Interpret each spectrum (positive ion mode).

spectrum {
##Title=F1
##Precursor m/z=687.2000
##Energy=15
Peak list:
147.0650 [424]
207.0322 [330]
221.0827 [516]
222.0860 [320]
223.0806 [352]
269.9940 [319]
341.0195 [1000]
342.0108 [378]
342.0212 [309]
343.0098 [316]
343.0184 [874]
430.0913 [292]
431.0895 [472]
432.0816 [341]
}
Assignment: Likely siloxane background ion. A better scan would help confirm this. Estimated probability 0.93. Retention time: 1407 s.

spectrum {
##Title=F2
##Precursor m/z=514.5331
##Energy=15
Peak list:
135.0794 [28]
226.2501 [51]
240.2641 [106]
240.2698 [112] [C16H34N+]
241.2735 [49]
261.1609 [40]
422.4646 [215]
422.4742 [446] [C29H60N+ loss of C7H8]
423.4742 [135]
424.0446 [33]
426.4185 [28]
480.3847 [28]
481.1571 [28]
514.5348 [1000] [C36H68N+ (precursor)]
}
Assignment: Tentative composition C36H68N+. Class: Benzene and substituted derivatives. Estimated probability 0.71. Retention time: 1385 s.
Ranked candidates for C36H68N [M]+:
  benzyl-methyl-di(tetradecyl)azanium, CCCCCCCCCCCCCC[N+](C)(CCCCCCCCCCCCCC)Cc1ccccc1 32%
  none of these 68%

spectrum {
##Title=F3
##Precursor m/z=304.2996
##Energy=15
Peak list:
115.9658 [85]
152.0573 [26]
161.0178 [25]
165.1006 [23]
212.2377 [824] [C14H30N+ loss of C7H8]
213.2374 [64]
213.2434 [153]
214.2405 [28]
216.0088 [26]
250.9684 [24]
262.1780 [45]
262.7733 [22]
276.2511 [26]
304.3005 [1000] [C21H38N+ (precursor)]
}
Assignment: [M]+ of C21H38N; a weak lead is Benzododecinium, CCCCCCCCCCCC[N+](C)(C)Cc1ccccc1 or something close to it. Class: Benzene and substituted derivatives. Estimated probability 0.68. Retention time: 1372 s.
Ranked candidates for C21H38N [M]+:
  Benzododecinium, CCCCCCCCCCCC[N+](C)(C)Cc1ccccc1 36%
  none of these 64%

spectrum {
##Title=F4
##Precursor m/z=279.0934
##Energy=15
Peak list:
128.0621 [70]
129.0712 [24]
154.0766 [34]
154.0818 [35]
170.0330 [31]
171.0383 [85]
173.0476 [25]
173.0525 [136]
183.0378 [50]
201.0468 [1000] [C12H10OP+ loss of C6H6]
202.0505 [77]
203.0567 [24]
248.9876 [42]
279.0927 [459] [C18H16OP+ (precursor)]
}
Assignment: Tentatively Triphenylphosphine oxide, O=P(c1ccccc1)(c1ccccc1)c1ccccc1 (C18H15OP, [M+H]+). Class: Benzene and substituted derivatives. A better scan would help confirm this. Estimated probability 0.52. Retention time: 1373 s.
Ranked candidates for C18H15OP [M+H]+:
  Triphenylphosphine oxide, O=P(c1ccccc1)(c1ccccc1)c1ccccc1 52%
  none of these 48%

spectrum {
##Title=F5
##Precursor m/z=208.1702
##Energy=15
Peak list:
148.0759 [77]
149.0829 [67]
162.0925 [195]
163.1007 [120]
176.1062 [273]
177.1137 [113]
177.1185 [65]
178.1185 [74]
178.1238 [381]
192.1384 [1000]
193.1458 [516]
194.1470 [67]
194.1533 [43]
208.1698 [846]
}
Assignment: No annotation. Retention time: 1384 s.

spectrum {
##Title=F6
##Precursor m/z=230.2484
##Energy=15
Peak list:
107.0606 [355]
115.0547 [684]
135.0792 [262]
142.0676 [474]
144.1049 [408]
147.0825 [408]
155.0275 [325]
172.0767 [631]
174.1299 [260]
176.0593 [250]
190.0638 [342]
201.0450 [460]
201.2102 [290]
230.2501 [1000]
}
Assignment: Tentative composition C14H32NO+. A better scan would help confirm this. Much of the strong signal is not assigned to this ion. Retention time: 1370 s.

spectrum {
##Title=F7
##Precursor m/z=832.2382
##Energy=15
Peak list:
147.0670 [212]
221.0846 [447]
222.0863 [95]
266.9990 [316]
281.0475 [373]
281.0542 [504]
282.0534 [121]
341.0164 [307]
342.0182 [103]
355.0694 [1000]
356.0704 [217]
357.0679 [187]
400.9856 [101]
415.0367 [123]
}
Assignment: Fragments with one fitting formula: 147.0670 C7H7N4+. Retention time: 1376 s.

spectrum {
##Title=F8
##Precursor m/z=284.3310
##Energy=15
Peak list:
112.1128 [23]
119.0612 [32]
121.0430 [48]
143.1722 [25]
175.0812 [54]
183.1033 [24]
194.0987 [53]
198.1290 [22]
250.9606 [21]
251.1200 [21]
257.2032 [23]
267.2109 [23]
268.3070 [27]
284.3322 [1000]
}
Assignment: Not annotated. Retention time: 1394 s.

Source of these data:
Mass spectrometer: Waters SYNAPT G2-S
